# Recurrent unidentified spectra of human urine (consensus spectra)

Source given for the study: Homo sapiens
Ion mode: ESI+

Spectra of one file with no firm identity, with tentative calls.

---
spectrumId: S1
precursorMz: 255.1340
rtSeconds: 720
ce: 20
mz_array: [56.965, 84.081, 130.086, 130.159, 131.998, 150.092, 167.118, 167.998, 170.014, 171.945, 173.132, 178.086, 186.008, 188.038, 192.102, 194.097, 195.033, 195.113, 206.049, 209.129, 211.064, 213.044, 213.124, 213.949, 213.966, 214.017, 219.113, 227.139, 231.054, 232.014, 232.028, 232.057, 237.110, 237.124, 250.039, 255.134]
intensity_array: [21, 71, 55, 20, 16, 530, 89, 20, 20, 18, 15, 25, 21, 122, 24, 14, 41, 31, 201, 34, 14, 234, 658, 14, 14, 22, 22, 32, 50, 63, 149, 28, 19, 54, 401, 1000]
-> Tentative composition C12H19N2O4+. (p = 0.83).
Annotated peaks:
- 255.134 C12H19N2O4+ precursor
- 237.124 C12H17N2O3+ (loss of H2O)
- 227.139 C11H19N2O3+ (loss of CO)
- 213.124 C10H17N2O3+ (loss of C2H2O)
- 209.129 C11H17N2O2+ (loss of CH2O2)
- 195.113 C10H15N2O2+ (loss of C2H4O2)
- 167.118 C9H15N2O+ (loss of C3H4O3)
- 150.092 C9H12NO+
- 130.086 C6H12NO2+
- 84.081 C5H10N+

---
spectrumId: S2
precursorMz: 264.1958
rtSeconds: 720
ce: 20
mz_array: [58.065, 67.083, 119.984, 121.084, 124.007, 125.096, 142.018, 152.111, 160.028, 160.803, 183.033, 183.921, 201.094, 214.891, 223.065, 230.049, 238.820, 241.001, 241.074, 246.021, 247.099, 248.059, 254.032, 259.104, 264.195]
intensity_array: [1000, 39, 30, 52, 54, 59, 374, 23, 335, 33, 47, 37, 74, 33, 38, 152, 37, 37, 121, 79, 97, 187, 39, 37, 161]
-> Tentative composition C16H26NO2+.

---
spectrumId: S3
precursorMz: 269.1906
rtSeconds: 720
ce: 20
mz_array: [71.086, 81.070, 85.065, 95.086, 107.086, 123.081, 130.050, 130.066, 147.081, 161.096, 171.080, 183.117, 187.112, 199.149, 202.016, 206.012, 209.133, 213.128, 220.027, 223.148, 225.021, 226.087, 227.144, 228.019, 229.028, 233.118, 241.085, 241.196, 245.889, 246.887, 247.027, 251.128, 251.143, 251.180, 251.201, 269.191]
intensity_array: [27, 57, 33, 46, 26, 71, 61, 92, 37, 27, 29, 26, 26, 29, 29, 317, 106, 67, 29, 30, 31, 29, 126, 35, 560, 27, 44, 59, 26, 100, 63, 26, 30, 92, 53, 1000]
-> Tentative composition C19H25O+. This spectrum alone may not be enough to confirm it.

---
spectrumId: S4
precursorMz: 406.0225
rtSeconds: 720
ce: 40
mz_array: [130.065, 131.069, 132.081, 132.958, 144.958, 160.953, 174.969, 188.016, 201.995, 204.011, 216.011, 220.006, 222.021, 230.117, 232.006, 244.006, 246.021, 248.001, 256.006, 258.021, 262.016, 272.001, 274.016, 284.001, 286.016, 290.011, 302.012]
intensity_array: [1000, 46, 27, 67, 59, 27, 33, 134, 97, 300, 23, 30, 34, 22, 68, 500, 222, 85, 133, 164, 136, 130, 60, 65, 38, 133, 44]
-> Fragments with one fitting formula: 130.065 C9H8N+.

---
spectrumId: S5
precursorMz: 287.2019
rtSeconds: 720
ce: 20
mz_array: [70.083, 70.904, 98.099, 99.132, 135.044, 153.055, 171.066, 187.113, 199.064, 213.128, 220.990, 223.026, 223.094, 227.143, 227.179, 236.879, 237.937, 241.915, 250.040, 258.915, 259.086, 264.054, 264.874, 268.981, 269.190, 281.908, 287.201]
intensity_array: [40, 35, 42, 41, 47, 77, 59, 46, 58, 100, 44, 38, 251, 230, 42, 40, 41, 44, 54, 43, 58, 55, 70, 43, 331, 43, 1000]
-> Losses from the precursor: H2O to 269.190.

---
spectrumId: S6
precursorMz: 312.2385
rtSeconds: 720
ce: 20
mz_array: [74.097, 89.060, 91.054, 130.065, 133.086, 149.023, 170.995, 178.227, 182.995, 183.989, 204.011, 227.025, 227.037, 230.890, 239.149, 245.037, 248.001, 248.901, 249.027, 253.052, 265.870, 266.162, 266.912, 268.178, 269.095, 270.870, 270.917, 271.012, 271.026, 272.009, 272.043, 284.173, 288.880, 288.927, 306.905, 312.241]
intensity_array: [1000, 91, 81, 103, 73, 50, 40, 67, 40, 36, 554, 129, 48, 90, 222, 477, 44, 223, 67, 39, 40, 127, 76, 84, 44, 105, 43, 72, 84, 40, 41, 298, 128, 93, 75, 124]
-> Tentative composition C14H34NO6+.

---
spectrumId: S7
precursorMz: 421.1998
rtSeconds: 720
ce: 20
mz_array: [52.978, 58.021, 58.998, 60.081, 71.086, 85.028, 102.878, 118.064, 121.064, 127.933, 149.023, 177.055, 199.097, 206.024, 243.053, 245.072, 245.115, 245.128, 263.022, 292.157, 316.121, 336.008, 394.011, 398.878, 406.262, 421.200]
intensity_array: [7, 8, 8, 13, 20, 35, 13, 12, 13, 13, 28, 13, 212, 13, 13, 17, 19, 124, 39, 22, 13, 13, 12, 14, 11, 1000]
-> Losses from the precursor: C5H7NO3 to 292.157. Fragments with one fitting formula: 149.023 C8H5O3+, 85.028 C4H5O2+, 71.086 C5H11+, 60.081 C3H10N+.

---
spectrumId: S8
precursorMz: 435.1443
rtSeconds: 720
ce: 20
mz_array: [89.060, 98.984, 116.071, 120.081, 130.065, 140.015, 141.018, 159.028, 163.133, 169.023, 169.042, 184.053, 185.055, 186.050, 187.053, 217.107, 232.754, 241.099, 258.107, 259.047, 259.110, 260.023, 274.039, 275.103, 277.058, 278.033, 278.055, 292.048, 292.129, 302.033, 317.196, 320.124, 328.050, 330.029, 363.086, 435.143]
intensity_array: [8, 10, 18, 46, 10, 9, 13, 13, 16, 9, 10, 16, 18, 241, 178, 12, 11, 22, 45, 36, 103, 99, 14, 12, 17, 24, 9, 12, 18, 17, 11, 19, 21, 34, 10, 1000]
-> Fragments with one fitting formula: 163.133 C8H19O3+, 141.018 C6H5O4+, 120.081 C8H10N+, 116.071 C5H10NO2+.

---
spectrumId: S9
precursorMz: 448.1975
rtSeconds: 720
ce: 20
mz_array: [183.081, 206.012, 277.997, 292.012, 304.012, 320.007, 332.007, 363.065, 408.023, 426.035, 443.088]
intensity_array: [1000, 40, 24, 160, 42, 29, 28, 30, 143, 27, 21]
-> Tentative composition C23H30NO8+. A better scan would help confirm this. (p = 0.83).
Annotated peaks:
- 183.081 C13H11O+

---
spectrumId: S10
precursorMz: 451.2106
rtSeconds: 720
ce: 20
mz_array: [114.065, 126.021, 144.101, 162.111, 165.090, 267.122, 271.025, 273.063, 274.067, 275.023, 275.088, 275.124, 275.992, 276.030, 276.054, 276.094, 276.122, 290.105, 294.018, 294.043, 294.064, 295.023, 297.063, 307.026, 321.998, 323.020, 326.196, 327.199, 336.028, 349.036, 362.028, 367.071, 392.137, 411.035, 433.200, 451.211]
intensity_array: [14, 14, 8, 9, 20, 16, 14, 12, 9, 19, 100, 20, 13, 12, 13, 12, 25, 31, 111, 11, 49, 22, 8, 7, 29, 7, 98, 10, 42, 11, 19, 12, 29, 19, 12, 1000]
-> Tentative composition C19H35N2O8S+. A better scan would help confirm this.

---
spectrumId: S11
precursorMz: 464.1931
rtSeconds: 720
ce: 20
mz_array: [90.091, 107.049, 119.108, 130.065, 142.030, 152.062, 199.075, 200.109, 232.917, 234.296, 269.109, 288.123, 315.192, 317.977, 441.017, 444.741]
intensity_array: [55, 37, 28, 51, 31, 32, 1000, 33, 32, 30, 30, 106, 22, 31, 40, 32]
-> Fragments with one fitting formula: 130.065 C9H8N+, 90.091 C4H12NO+.

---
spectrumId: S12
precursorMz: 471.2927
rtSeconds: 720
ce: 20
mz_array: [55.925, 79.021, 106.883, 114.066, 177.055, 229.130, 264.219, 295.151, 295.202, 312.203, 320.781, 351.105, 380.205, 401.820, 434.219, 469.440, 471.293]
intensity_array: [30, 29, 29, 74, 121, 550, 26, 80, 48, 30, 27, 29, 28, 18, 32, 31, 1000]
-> Fragments with one fitting formula: 114.066 C4H8N3O+. Ranked ion formulas (unconfirmed): C21H39N6O6+ (score 0.09, explains 64%).

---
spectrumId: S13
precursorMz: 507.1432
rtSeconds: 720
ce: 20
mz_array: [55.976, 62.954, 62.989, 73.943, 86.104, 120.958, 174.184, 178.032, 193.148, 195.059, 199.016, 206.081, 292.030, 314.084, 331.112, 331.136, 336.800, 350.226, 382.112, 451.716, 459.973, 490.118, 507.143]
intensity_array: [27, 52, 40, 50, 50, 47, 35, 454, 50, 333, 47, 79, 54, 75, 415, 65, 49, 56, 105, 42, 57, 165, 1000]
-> Losses from the precursor: NH3 to 490.118, C6H8O6 to 331.112.

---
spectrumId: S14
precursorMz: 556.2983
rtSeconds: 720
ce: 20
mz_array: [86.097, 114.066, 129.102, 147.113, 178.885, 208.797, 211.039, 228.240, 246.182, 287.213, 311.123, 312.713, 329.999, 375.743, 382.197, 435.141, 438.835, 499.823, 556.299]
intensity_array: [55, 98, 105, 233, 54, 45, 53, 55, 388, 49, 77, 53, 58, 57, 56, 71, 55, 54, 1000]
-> Fragments with one fitting formula: 147.113 C6H15N2O2+, 129.102 C6H13N2O+, 114.066 C4H8N3O+, 86.097 C5H12N+.

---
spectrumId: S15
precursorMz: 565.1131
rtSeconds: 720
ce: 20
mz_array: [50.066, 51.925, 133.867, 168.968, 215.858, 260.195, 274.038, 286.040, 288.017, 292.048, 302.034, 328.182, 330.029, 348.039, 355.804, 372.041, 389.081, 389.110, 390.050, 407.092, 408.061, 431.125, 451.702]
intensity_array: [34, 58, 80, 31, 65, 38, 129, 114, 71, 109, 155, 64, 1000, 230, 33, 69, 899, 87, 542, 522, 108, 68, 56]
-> Losses from the precursor: C6H8O6 to 389.081. Ranked ion formulas (unconfirmed): C24H25N2O12S+ (score 0.26, explains 78%).

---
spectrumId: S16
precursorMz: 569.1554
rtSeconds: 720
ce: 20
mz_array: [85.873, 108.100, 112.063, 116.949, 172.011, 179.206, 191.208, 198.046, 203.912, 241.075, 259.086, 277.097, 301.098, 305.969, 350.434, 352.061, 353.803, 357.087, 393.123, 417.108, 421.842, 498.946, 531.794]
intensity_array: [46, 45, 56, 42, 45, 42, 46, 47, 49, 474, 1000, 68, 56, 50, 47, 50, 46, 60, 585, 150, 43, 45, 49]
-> Losses from the precursor: C6H8O6 to 393.123. Ranked ion formulas (unconfirmed): C23H29N4O11S+ (score 0.09, explains 73%).
